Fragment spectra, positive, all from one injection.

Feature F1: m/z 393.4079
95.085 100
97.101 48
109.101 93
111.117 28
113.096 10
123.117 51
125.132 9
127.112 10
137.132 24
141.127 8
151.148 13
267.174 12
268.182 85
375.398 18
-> Ion C27H53O+, likely [M+H]+ of C27H52O; structure open. (p = 0.81). tR 16.4 min.
Fragment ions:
  95.085: C7H11+
  97.101: C7H13+
  109.101: C8H13+
  111.117: C8H15+
  113.096: C7H13O+
  123.117: C9H15+
  125.132: C9H17+
  127.112: C8H15O+
  137.132: C10H17+
  141.127: C9H17O+
  151.148: C11H19+
  375.398: C27H51+ (H2O lost)
Ranked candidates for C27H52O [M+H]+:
  heptacos-18-en-2-one, CCCCCCCCC=CCCCCCCCCCCCCCCCC(C)=O 0.09
  CCCCCCCCC=CCCCCCCCCCCCC(=O)CCCCC (in silico) 0.04
  heptacos-18-en-10-one, CCCCCCCCC=CCCCCCCCC(=O)CCCCCCCCC 0.03
  CCCCCCCCC=CCCCCCCCCCCCCCC(=O)CCC (in silico) 0.03
  other 0.81

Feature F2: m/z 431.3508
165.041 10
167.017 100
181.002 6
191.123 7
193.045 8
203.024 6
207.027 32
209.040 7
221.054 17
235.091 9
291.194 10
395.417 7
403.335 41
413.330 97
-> Ion formula C28H47O3+; adduct and structure open. A better scan would help confirm this. Much of the strong signal is not assigned to this ion. tR 16.4 min.

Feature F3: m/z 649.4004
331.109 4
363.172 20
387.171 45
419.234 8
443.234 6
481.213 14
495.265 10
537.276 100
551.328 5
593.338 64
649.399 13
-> Tentative formulas, best first: C40H58O5P+ 0.29. Precursor loses C4H8 to 593.338. tR 16.5 min.

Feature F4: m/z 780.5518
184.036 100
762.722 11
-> Ion C44H79NO8P+, likely [M+H]+ of C44H78NO8P; structure open. (p = 0.80). tR 16.6 min.
Fragment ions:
  184.036: C4H11NO5P+

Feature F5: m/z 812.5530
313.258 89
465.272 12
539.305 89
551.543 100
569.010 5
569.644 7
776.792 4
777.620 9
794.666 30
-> Ion formula C41H82NO12S+; adduct and structure open. Likely class: Glycerolipids. A better scan would help confirm this. (p = 0.97). tR 16.7 min.
Fragment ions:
  539.305: C25H47O12+

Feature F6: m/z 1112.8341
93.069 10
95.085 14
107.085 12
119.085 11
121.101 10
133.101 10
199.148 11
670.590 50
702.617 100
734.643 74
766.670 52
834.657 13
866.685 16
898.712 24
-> Low-mass fragments fit 133.101 C10H13+, 121.101 C9H13+, 119.085 C9H11+, 107.085 C8H11+, 95.085 C7H11+, 93.069 C7H9+. tR 16.7 min.

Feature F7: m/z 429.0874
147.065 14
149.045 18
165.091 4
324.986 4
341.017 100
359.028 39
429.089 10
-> Reads as siloxane background ion. (p = 0.95). tR 16.8 min.

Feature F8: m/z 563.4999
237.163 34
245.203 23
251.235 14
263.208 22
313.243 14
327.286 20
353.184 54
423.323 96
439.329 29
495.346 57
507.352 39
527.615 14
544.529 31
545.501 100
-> Ion formula C36H67O4+; adduct and structure open. A better scan would help confirm this. Much of the strong signal is not assigned to this ion. tR 16.8 min.

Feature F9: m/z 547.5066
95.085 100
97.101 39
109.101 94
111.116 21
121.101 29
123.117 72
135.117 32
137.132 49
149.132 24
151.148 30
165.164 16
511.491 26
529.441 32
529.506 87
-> Low-mass fragments fit 165.164 C12H21+, 151.148 C11H19+, 149.132 C11H17+, 137.132 C10H17+, 135.117 C10H15+, 123.117 C9H15+, 121.101 C9H13+, 111.116 C8H15+, 109.101 C8H13+, 97.101 C7H13+, 95.085 C7H11+. tR 16.9 min.

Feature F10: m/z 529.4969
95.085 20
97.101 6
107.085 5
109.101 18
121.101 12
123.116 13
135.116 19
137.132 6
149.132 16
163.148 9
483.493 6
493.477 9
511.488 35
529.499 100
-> Tentative composition C36H65O2+. (p = 0.78). tR 17.0 min.
Fragment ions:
  95.085: C7H11+
  97.101: C7H13+
  107.085: C8H11+
  109.101: C8H13+
  121.101: C9H13+
  123.116: C9H15+
  135.116: C10H15+
  137.132: C10H17+
  149.132: C11H17+
  163.148: C12H19+
  483.493: C35H63+ (CH2O2 lost)
  493.477: C36H61+ (2 H2O lost)
  511.488: C36H63O+ (H2O lost)
  529.499: C36H65O2+ (precursor)

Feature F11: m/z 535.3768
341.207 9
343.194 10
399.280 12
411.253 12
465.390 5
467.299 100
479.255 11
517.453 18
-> Tentative composition C35H51O4+. A better scan would help confirm this. Much of the strong signal is not assigned to this ion. tR 17.0 min.

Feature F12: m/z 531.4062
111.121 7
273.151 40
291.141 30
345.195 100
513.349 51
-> Tentative composition C30H59O5S+. A better scan would help confirm this. Much of the strong signal is not assigned to this ion. tR 17.0 min.

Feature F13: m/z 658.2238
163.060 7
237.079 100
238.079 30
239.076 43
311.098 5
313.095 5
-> Tentative formulas, best first: C34H37NNaO11+ 0.10. tR 17.1 min.

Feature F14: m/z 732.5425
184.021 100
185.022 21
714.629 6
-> Tentative composition C40H77NO8P+. The selected precursor is its M+2 isotope peak. tR 17.1 min.

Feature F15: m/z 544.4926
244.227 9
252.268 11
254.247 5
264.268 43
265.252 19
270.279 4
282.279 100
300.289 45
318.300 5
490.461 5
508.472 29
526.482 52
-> Tentatively the lipid Cer 32:0;O4 (C32H65NO5, [M+H]+). (p = 0.65). tR 17.1 min.
Fragment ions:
  244.227: C14H30NO2+
  252.268: C17H34N+
  254.247: C16H32NO+
  264.268: C18H34N+
  265.252: C18H33O+
  270.279: C17H36NO+
  282.279: C18H36NO+
  300.289: C18H38NO2+
  318.300: C18H40NO3+
  490.461: C32H60NO2+ (3 H2O lost)
  508.472: C32H62NO3+ (2 H2O lost)
  526.482: C32H64NO4+ (H2O lost)

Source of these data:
Source given for the study: soil microbial community
Mass spectrometer: LTQ Orbitrap Velos Pro
Sample: time: 0 min after wet-up; method: LC-MS/MS positive mode, reversed-phase lipidomics; treatment: dry soil, no rewetting; material: arid grassland soil
Title: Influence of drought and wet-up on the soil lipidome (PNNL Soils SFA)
